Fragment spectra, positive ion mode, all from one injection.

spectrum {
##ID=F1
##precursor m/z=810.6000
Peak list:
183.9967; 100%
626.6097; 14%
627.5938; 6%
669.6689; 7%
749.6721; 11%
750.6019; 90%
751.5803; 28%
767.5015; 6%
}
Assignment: Best ion formula, uncertain: C46H85NO8P+. This scan alone may not settle the call. It comes off at 59.7 min.

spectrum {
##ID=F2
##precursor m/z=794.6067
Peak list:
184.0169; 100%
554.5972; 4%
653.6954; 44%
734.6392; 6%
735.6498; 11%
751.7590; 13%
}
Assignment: Best ion formula, uncertain: C46H85NO7P+. It comes off at 59.8 min.

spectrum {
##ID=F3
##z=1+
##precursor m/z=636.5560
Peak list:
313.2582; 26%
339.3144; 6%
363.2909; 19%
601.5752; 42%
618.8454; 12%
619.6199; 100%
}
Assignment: Best ion formula, uncertain: C39H74NO5+. Much of the strong signal is not assigned to this ion. It comes off at 60.1 min.

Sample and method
Species: Homo sapiens
Acquired on: LTQ Orbitrap Velos
Study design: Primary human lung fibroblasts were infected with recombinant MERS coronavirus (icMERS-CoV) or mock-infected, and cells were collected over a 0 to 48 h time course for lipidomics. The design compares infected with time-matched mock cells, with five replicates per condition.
Method: lipidomics LC-MS/MS, positive mode, HSS T3, LTQ Orbitrap Velos
Treatment: mock infection (no virus)
Time: 0 h
Material: primary lung fibroblasts
Study: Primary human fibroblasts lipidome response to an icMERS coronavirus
Tags: omics, lipidomics, MERS-CoV, CoronaMassKB
